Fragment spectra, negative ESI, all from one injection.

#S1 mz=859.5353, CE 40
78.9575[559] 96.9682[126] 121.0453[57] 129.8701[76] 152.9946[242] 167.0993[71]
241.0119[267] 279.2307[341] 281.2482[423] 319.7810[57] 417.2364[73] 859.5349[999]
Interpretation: Tentative composition C45H80O13P-. The call may need more than this one scan. RT = 5.5 min

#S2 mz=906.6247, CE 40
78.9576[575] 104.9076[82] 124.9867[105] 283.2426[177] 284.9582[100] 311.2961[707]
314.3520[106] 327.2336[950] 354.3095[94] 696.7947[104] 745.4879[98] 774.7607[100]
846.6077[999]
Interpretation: The ion is C51H89NO10P-. RT = 11.8 min

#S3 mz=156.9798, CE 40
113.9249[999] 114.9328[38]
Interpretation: Likely inorganic or metal-containing ion. RT = 12.4 min

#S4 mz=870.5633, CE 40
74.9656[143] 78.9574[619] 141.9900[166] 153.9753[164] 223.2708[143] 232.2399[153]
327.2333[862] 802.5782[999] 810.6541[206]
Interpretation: The ion is C48H82NNaO9P-. This ion alone may not settle the call. RT = 13.3 min

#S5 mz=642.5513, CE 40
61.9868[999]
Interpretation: Likely inorganic or metal-containing ion. RT = 13.3 min

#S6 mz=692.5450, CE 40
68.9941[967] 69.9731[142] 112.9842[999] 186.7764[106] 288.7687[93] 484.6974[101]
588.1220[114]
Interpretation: Likely inorganic or metal-containing ion. RT = 13.3 min

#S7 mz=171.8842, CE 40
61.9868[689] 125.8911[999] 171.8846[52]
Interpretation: Likely inorganic or metal-containing ion. RT = 14.6 min

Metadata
Sample origin: Mus musculus
Acquired on: Thermo Q Exactive Plus Orbitrap
Treatment: sham surgery (control)
Method: negative ion mode, reversed phase C18
Time: 2 weeks post-surgery
Genotype: Fgf21 floxed control (wild type)
Material: heart
This injection: sample source: Heart
Dataset: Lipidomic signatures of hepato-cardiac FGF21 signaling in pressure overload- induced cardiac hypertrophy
